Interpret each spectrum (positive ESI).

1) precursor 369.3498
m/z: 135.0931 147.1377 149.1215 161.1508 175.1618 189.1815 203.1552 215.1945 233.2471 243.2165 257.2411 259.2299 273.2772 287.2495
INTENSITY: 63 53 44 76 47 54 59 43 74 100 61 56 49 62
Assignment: Ion formula probably C27H45+. A better scan would help confirm this. Some main peaks are unassigned, so the spectrum may be mixed. Retention time: 28.4 min.

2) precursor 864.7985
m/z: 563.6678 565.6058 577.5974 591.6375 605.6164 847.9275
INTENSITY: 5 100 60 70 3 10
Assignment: Ion formula C54H106NO6+; adduct and structure open. A better scan would help confirm this. Retention time: 28.4 min.

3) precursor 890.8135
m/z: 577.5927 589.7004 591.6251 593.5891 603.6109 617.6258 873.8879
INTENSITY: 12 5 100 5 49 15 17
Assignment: Ion formula C56H108NO6+; adduct and structure open. A better scan would help confirm this. Retention time: 28.4 min.

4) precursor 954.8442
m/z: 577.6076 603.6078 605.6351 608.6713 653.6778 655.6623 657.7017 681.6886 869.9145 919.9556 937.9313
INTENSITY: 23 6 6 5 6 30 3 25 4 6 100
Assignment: Ion formula C61H112NO6+; adduct and structure open. A better scan would help confirm this. Some main peaks are unassigned, so the spectrum may be mixed. Retention time: 28.4 min.

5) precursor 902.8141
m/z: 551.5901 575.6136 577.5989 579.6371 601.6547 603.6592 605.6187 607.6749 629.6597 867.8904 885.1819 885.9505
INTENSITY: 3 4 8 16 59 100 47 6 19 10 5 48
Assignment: Ion formula C57H108NO6+; adduct and structure open. Retention time: 28.5 min.

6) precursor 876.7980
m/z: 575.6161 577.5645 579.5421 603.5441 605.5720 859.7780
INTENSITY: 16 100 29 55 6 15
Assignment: Ion formula probably C55H106NO6+. Retention time: 28.5 min.

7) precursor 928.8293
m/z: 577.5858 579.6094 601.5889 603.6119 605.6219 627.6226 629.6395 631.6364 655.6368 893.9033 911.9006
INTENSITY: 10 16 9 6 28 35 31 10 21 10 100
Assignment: Ion formula probably C59H110NO6+. Retention time: 28.5 min.

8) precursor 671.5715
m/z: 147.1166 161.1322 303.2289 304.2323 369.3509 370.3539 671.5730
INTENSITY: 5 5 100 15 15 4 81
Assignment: Tentatively the lipid CE 18:2 (C45H76O2, [M+Na]+). Estimated probability 0.57. Retention time: 28.5 min.
Fragment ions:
671.5730 C45H76NaO2+ precursor
369.3509 C27H45+
303.2289 C18H32NaO2+
161.1322 C12H17+
147.1166 C11H15+

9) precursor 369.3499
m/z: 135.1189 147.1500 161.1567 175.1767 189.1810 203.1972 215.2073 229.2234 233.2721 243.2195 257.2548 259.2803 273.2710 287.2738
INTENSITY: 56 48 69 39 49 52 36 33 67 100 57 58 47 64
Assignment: Ion formula C27H45+; adduct and structure open. A better scan would help confirm this. Some main peaks are unassigned, so the spectrum may be mixed. Retention time: 28.6 min.

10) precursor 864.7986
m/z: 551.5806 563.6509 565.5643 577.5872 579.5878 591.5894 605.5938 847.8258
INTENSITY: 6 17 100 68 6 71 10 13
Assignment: Ion formula probably C54H106NO6+. A better scan would help confirm this. Retention time: 28.6 min.

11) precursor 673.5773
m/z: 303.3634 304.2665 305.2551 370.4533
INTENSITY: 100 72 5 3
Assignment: Ion formula probably C45H76NaO2+. The selected precursor is its M+2 isotope peak. Retention time: 28.7 min.

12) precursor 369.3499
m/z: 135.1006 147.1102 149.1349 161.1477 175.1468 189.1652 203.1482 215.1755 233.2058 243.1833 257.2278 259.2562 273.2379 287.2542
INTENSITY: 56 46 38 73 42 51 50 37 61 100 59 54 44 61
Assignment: Ion formula probably C27H45+. A better scan would help confirm this. Some main peaks are unassigned, so the spectrum may be mixed. Retention time: 28.7 min.

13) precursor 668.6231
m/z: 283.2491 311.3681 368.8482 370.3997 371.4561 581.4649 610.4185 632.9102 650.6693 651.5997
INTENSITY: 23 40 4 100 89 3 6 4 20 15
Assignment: Ion formula probably C45H80NO2+. The selected precursor is its M+2 isotope peak. Retention time: 28.7 min.

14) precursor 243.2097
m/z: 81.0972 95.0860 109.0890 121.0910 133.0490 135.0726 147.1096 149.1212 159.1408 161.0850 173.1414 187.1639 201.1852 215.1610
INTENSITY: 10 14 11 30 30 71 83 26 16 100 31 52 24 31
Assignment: Ion formula C18H27+; adduct and structure open. A better scan would help confirm this. Some main peaks are unassigned, so the spectrum may be mixed. Retention time: 28.7 min.

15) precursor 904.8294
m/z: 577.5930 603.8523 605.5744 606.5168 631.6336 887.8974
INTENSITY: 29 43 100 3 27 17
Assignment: Ion formula probably C57H110NO6+. Retention time: 28.7 min.

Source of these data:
Organism: Homo sapiens
Mass spectrometer: LTQ Velos ETD
Clinical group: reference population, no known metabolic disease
Material: blood plasma
Method: LC-MS/MS lipidomics positive mode
Dataset: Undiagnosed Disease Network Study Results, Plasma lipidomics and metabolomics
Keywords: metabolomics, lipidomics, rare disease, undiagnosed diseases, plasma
